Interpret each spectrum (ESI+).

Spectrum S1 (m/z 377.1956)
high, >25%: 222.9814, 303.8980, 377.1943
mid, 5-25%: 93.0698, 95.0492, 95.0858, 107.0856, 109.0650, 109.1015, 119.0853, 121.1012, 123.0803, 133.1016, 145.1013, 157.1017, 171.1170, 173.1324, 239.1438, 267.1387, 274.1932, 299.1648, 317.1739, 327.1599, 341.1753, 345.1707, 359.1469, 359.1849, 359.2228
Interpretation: Ion C21H29O6+, likely [M+H]+ of C21H28O6; structure open. Some main peaks are unassigned, so the spectrum may be mixed. Retention 8.9 min.

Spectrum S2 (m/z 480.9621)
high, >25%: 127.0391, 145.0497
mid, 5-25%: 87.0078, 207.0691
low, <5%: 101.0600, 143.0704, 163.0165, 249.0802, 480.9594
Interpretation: By mass alone: 145.0497 C6H9O4+, 127.0391 C6H7O3+, 87.0078 C3H3O3+. No formula scored well. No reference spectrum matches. Retention 8.5 min.

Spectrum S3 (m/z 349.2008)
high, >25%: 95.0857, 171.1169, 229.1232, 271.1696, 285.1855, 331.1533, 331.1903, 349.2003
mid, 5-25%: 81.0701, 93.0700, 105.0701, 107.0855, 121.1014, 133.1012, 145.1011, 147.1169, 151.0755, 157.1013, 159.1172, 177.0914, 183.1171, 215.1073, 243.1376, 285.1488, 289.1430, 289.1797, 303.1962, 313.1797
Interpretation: Ion C20H29O5+, likely [M+H]+ of C20H28O5; structure open. Retention 8.7 min.
Peak formulas, by exact mass: m/z 81.0701 C6H9+ | m/z 93.0700 C7H9+ | m/z 95.0857 C7H11+ | m/z 105.0701 C8H9+ | m/z 107.0855 C8H11+ | m/z 121.1014 C9H13+ | m/z 133.1012 C10H13+ | m/z 145.1011 C11H13+ | m/z 147.1169 C11H15+ | m/z 151.0755 C9H11O2+ loss of C11H18O3 | m/z 157.1013 C12H13+ loss of C8H16O5 | m/z 159.1172 C12H15+ loss of C8H14O5 | m/z 171.1169 C13H15+ loss of C7H14O5 | m/z 177.0914 C11H13O2+ loss of C9H16O3 | m/z 183.1171 C14H15+ loss of C6H14O5 | m/z 215.1073 C14H15O2+ loss of C6H14O3 | m/z 229.1232 C15H17O2+ loss of C5H12O3 | m/z 243.1376 C16H19O2+ loss of C4H10O3 | m/z 271.1696 C18H23O2+ loss of C2H6O3 | m/z 285.1488 C18H21O3+ loss of C2H8O2 | m/z 285.1855 C19H25O2+ loss of CH2O2 + H2O | m/z 289.1430 C17H21O4+ loss of C3H8O | m/z 289.1797 C18H25O3+ loss of C2H4O2 | m/z 303.1962 C19H27O3+ loss of CH2O2 | m/z 313.1797 C20H25O3+ loss of 2 H2O | m/z 331.1903 C20H27O4+ loss of H2O | m/z 349.2003 C20H29O5+ (precursor)

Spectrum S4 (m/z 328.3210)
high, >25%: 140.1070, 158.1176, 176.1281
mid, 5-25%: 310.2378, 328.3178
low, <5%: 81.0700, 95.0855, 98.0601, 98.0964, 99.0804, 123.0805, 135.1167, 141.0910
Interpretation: Ion C20H42NO2+, likely [M]+ of C20H42NO2; structure open. Retention 8.9 min.
Peak formulas, by exact mass: m/z 95.0855 C7H11+ | m/z 99.0804 C6H11O+ | m/z 123.0805 C8H11O+ | m/z 140.1070 C8H14NO+ loss of C12H28O | m/z 141.0910 C8H13O2+ loss of C12H29N | m/z 158.1176 C8H16NO2+ loss of C12H26 | m/z 328.3178 C20H42NO2+ (precursor)
Possible structures for C20H42NO2 [M]+ (probability): CCCCCCCC[N+](C)(C)CCCCCCCCCC(=O)O (in silico): 0.17 | something else: 0.83

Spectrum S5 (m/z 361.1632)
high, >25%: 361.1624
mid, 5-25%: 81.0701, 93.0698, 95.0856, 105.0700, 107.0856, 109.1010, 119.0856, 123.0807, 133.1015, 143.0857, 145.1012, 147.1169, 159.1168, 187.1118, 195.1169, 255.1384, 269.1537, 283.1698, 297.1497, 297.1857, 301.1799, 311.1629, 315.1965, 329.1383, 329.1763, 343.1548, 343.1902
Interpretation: Tentative composition C18H26NaO6+. Another ion of the same compound would help confirm this. Retention 8.9 min.
Peak formulas, by exact mass: m/z 81.0701 C6H9+ | m/z 93.0698 C7H9+ | m/z 95.0856 C7H11+ | m/z 105.0700 C8H9+ | m/z 107.0856 C8H11+ | m/z 109.1010 C8H13+ | m/z 119.0856 C9H11+ | m/z 123.0807 C8H11O+ | m/z 133.1015 C10H13+ | m/z 143.0857 C11H11+ | m/z 145.1012 C11H13+ | m/z 147.1169 C11H15+ | m/z 159.1168 C12H15+ | m/z 187.1118 C13H15O+ loss of C5H11NaO5 | m/z 195.1169 C15H15+ loss of C3H11NaO6 | m/z 255.1384 C17H19O2+ loss of CH7NaO4 | m/z 269.1537 C18H21O2+ loss of H5NaO4 | m/z 361.1624 C18H26NaO6+ (precursor)

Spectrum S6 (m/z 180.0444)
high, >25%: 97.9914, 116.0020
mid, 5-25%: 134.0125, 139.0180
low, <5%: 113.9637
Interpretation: Probably not a sample metabolite as such: calcium adduct ion, CaC6H10N3O+. Retention 8.8 min.

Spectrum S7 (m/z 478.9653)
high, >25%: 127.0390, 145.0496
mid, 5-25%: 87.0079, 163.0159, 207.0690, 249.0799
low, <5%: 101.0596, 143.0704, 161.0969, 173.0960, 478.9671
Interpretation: By mass alone: 145.0496 C6H9O4+, 127.0390 C6H7O3+, 87.0079 C3H3O3+. No formula scored well. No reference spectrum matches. Retention 8.5 min.

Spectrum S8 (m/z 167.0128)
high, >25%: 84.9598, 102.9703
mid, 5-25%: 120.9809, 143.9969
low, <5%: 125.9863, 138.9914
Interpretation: Reads as inorganic or metal-containing ion. Retention 8.7 min.

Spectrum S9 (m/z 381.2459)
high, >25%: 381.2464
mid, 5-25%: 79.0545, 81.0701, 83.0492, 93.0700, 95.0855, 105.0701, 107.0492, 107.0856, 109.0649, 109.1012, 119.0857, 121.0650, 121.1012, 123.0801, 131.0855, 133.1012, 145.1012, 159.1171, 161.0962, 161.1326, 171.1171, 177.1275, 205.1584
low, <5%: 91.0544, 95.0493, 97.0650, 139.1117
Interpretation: Formula candidates: C22H37O3S+, score 0.56. Under C22H37O3S+: fragments: 205.1584 C14H21O+, 177.1275 C12H17O+, 171.1171 C13H15+, 161.1326 C12H17+, 161.0962 C11H13O+, 159.1171 C12H15+, 145.1012 C11H13+, 139.1117 C9H15O+, 133.1012 C10H13+, 131.0855 C10H11+, 123.0801 C8H11O+, 121.1012 C9H13+, 121.0650 C8H9O+, 119.0857 C9H11+, 109.1012 C8H13+, 109.0649 C7H9O+, 107.0856 C8H11+, 107.0492 C7H7O+, 105.0701 C8H9+, 97.0650 C6H9O+, 95.0855 C7H11+, 95.0493 C6H7O+, 93.0700 C7H9+, 91.0544 C7H7+, 83.0492 C5H7O+, 81.0701 C6H9+, 79.0545 C6H7+. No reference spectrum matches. Retention 8.4 min.

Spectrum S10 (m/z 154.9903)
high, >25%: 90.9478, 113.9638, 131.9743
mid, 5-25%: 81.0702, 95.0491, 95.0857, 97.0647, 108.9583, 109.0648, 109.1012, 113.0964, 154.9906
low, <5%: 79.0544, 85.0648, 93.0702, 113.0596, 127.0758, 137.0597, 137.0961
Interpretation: Probably not a sample metabolite as such: iron adduct ion, FeC4H7N2O+. Retention 8.5 min.

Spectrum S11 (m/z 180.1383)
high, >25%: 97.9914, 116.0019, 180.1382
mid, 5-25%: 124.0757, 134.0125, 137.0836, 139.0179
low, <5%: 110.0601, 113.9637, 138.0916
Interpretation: Ion formula C11H18NO+; adduct and structure open. Retention 8.7 min.

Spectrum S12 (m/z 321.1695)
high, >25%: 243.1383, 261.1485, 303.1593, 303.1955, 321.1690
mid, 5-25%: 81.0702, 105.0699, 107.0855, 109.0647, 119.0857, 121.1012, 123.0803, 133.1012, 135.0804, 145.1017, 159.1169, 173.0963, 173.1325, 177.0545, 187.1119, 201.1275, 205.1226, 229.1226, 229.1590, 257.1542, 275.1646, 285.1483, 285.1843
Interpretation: Ion C18H25O5+, likely [M+H]+ of C18H24O5; structure open. Retention 8.9 min.
Peak formulas, by exact mass: m/z 81.0702 C6H9+ | m/z 105.0699 C8H9+ | m/z 107.0855 C8H11+ | m/z 109.0647 C7H9O+ | m/z 119.0857 C9H11+ | m/z 121.1012 C9H13+ | m/z 123.0803 C8H11O+ loss of C10H14O4 | m/z 133.1012 C10H13+ loss of C8H12O5 | m/z 135.0804 C9H11O+ loss of C9H14O4 | m/z 145.1017 C11H13+ loss of C7H12O5 | m/z 159.1169 C12H15+ loss of C6H10O5 | m/z 173.0963 C12H13O+ loss of C6H12O4 | m/z 173.1325 C13H17+ loss of C5H8O5 | m/z 177.0545 C10H9O3+ loss of C8H16O2 | m/z 187.1119 C13H15O+ loss of C5H10O4 | m/z 201.1275 C14H17O+ loss of C4H8O4 | m/z 205.1226 C13H17O2+ loss of C5H8O3 | m/z 229.1226 C15H17O2+ loss of C3H8O3 | m/z 229.1590 C16H21O+ loss of C2H4O4 | m/z 243.1383 C16H19O2+ loss of C2H6O3 | m/z 257.1542 C17H21O2+ loss of CH2O2 + H2O | m/z 261.1485 C16H21O3+ loss of C2H4O2 | m/z 275.1646 C17H23O3+ loss of CH2O2 | m/z 285.1483 C18H21O3+ loss of 2 H2O | m/z 303.1593 C18H23O4+ loss of H2O | m/z 321.1690 C18H25O5+ (precursor)

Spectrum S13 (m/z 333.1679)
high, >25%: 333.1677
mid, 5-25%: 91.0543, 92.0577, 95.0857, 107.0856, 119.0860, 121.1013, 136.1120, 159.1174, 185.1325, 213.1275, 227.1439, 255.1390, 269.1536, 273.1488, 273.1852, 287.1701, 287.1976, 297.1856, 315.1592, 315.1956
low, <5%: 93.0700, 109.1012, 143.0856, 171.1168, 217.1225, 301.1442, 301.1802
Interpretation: By mass alone: 171.1168 C13H15+, 143.0856 C11H11+, 136.1120 C9H14N+, 121.1013 C9H13+, 119.0860 C9H11+, 109.1012 C8H13+, 107.0856 C8H11+, 95.0857 C7H11+, 93.0700 C7H9+, 91.0543 C7H7+. Commonly read as 91.0543 (benzyl or tropylium), though other structures fit. No formula scored well. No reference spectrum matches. Retention 9.1 min.

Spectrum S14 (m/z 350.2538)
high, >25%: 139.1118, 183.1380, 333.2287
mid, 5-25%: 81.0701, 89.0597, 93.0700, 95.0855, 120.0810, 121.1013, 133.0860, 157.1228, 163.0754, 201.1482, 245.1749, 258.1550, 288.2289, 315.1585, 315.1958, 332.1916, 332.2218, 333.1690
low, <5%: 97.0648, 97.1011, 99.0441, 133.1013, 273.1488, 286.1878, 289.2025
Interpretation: Ion C17H36NO6+, likely [M+NH4]+ of C17H32O6; structure open. Retention 8.9 min.
Peak formulas, by exact mass: m/z 81.0701 C6H9+ | m/z 89.0597 C4H9O2+ | m/z 93.0700 C7H9+ | m/z 95.0855 C7H11+ | m/z 97.0648 C6H9O+ | m/z 97.1011 C7H13+ | m/z 99.0441 C5H7O2+ | m/z 121.1013 C9H13+ | m/z 133.0860 C6H13O3+ | m/z 133.1013 C10H13+ | m/z 139.1118 C9H15O+ | m/z 157.1228 C9H17O2+ loss of C8H19NO4 | m/z 163.0754 C10H11O2+ loss of C7H25NO4 | m/z 183.1380 C11H19O2+ loss of C6H17NO4 | m/z 201.1482 C11H21O3+ loss of C6H15NO3 | m/z 245.1749 C13H25O4+ loss of C4H11NO2

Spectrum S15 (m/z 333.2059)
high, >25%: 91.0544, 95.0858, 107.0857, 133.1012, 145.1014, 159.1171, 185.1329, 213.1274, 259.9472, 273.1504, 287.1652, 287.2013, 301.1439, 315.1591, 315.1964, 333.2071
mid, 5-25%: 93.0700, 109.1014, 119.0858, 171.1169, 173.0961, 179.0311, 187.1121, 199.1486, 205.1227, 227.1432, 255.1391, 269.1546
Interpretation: Ion C20H29O4+, likely [M+H]+ of C20H28O4; structure open. Retention 8.8 min.
Peak formulas, by exact mass: m/z 91.0544 C7H7+ | m/z 93.0700 C7H9+ | m/z 95.0858 C7H11+ | m/z 107.0857 C8H11+ | m/z 109.1014 C8H13+ | m/z 119.0858 C9H11+ | m/z 133.1012 C10H13+ | m/z 145.1014 C11H13+ loss of C9H16O4 | m/z 159.1171 C12H15+ loss of C8H14O4 | m/z 171.1169 C13H15+ loss of C7H14O4 | m/z 173.0961 C12H13O+ loss of C8H16O3 | m/z 185.1329 C14H17+ loss of C6H12O4 | m/z 187.1121 C13H15O+ loss of C7H14O3 | m/z 199.1486 C15H19+ loss of C5H10O4 | m/z 205.1227 C13H17O2+ loss of C7H12O2 | m/z 213.1274 C15H17O+ loss of C5H12O3 | m/z 227.1432 C16H19O+ loss of C4H10O3 | m/z 269.1546 C18H21O2+ loss of C2H8O2 | m/z 287.1652 C18H23O3+ loss of C2H6O | m/z 287.2013 C19H27O2+ loss of CH2O2 | m/z 315.1964 C20H27O3+ loss of H2O | m/z 333.2071 C20H29O4+ (precursor)
Possible structures for C20H28O4 [M+H]+ (probability): C=C1CCC2C(C)(CO)C(O)CCC2(C)C1C=CC1=CCOC1=O: 0.20 | something else: 0.80

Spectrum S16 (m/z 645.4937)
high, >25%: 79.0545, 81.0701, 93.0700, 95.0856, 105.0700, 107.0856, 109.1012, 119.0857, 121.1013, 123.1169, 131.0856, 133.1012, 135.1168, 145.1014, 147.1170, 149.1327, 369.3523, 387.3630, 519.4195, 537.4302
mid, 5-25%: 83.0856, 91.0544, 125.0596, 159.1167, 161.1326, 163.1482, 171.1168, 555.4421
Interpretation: Tentative composition C36H69O9+. Another ion of the same compound would help confirm this. Retention 8.6 min.
Peak formulas, by exact mass: m/z 79.0545 C6H7+ | m/z 81.0701 C6H9+ | m/z 83.0856 C6H11+ | m/z 91.0544 C7H7+ | m/z 93.0700 C7H9+ | m/z 95.0856 C7H11+ | m/z 105.0700 C8H9+ | m/z 107.0856 C8H11+ | m/z 109.1012 C8H13+ | m/z 119.0857 C9H11+ | m/z 121.1013 C9H13+ | m/z 123.1169 C9H15+ | m/z 125.0596 C7H9O2+ | m/z 131.0856 C10H11+ | m/z 133.1012 C10H13+ | m/z 135.1168 C10H15+ | m/z 145.1014 C11H13+ | m/z 147.1170 C11H15+ | m/z 149.1327 C11H17+ | m/z 159.1167 C12H15+ | m/z 161.1326 C12H17+ | m/z 163.1482 C12H19+ | m/z 171.1168 C13H15+ | m/z 555.4421 C36H59O4+ loss of H10O5

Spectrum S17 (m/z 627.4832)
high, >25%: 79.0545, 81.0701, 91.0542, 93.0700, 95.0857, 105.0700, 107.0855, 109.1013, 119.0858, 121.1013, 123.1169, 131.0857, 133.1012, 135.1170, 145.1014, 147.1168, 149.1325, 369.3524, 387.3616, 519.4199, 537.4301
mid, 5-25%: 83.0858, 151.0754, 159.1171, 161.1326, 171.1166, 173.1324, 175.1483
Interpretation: Ion C36H67O8+, likely [M+H]+ of C36H66O8; structure open. Retention 8.6 min.
Peak formulas, by exact mass: m/z 79.0545 C6H7+ | m/z 81.0701 C6H9+ | m/z 83.0858 C6H11+ | m/z 91.0542 C7H7+ | m/z 93.0700 C7H9+ | m/z 95.0857 C7H11+ | m/z 105.0700 C8H9+ | m/z 107.0855 C8H11+ | m/z 109.1013 C8H13+ | m/z 119.0858 C9H11+ | m/z 121.1013 C9H13+ | m/z 123.1169 C9H15+ | m/z 131.0857 C10H11+ | m/z 133.1012 C10H13+ | m/z 135.1170 C10H15+ | m/z 145.1014 C11H13+ | m/z 147.1168 C11H15+ | m/z 149.1325 C11H17+ | m/z 151.0754 C9H11O2+ | m/z 159.1171 C12H15+ | m/z 161.1326 C12H17+ | m/z 171.1166 C13H15+ | m/z 173.1324 C13H17+ | m/z 175.1483 C13H19+ | m/z 387.3616 C27H47O+ | m/z 537.4301 C36H57O3+ loss of H10O5

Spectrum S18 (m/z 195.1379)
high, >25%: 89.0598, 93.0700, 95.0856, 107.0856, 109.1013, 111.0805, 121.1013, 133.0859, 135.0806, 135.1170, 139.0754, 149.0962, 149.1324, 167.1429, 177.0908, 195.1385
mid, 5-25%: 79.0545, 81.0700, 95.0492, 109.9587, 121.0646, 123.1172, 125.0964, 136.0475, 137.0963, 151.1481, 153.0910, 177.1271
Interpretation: Ion C12H19O2+, likely [M+H]+ of C12H18O2; structure open. Retention 8.4 min.
Peak formulas, by exact mass: m/z 79.0545 C6H7+ loss of C6H12O2 | m/z 81.0700 C6H9+ loss of C6H10O2 | m/z 93.0700 C7H9+ loss of C5H10O2 | m/z 95.0492 C6H7O+ loss of C6H12O | m/z 95.0856 C7H11+ loss of C5H8O2 | m/z 107.0856 C8H11+ loss of C4H8O2 | m/z 109.1013 C8H13+ loss of C4H6O2 | m/z 111.0805 C7H11O+ loss of C5H8O | m/z 121.0646 C8H9O+ loss of C4H10O | m/z 121.1013 C9H13+ loss of C3H6O2 | m/z 123.1172 C9H15+ loss of C3H4O2 | m/z 125.0964 C8H13O+ loss of C4H6O | m/z 135.0806 C9H11O+ loss of C3H8O | m/z 135.1170 C10H15+ loss of C2H4O2 | m/z 137.0963 C9H13O+ loss of C3H6O | m/z 139.0754 C8H11O2+ loss of C4H8 | m/z 149.0962 C10H13O+ loss of C2H6O | m/z 149.1324 C11H17+ loss of CH2O2 | m/z 151.1481 C11H19+ loss of CO2 | m/z 153.0910 C9H13O2+ loss of C3H6 | m/z 167.1429 C11H19O+ loss of CO | m/z 177.1271 C12H17O+ loss of H2O | m/z 195.1385 C12H19O2+ (precursor)

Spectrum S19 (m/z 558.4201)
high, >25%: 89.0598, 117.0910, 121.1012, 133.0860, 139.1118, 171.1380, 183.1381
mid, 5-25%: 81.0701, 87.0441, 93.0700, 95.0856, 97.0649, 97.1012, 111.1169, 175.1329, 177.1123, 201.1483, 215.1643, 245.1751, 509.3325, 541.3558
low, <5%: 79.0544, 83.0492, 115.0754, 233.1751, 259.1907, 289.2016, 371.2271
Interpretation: Ion C27H60NO10+, likely [M+NH4]+ of C27H56O10; structure open. Retention 8.4 min.
Peak formulas, by exact mass: m/z 79.0544 C6H7+ | m/z 81.0701 C6H9+ | m/z 87.0441 C4H7O2+ | m/z 89.0598 C4H9O2+ | m/z 93.0700 C7H9+ | m/z 95.0856 C7H11+ | m/z 97.0649 C6H9O+ | m/z 97.1012 C7H13+ | m/z 111.1169 C8H15+ | m/z 115.0754 C6H11O2+ | m/z 117.0910 C6H13O2+ | m/z 121.1012 C9H13+ | m/z 133.0860 C6H13O3+ | m/z 139.1118 C9H15O+ | m/z 171.1380 C10H19O2+ | m/z 175.1329 C9H19O3+ | m/z 177.1123 C8H17O4+ | m/z 183.1381 C11H19O2+ | m/z 201.1483 C11H21O3+ | m/z 215.1643 C12H23O3+ | m/z 233.1751 C12H25O4+ | m/z 245.1751 C13H25O4+ | m/z 259.1907 C14H27O4+ | m/z 289.2016 C15H29O5+

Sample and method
Source given for the study: environmental samples
Instrument: Q Exactive
Preparation in this study: Water and aerosol filter extracts cleaned up by PPL solid-phase extraction, analysed by non-targeted LC-MS/MS on a Q Exactive.
Run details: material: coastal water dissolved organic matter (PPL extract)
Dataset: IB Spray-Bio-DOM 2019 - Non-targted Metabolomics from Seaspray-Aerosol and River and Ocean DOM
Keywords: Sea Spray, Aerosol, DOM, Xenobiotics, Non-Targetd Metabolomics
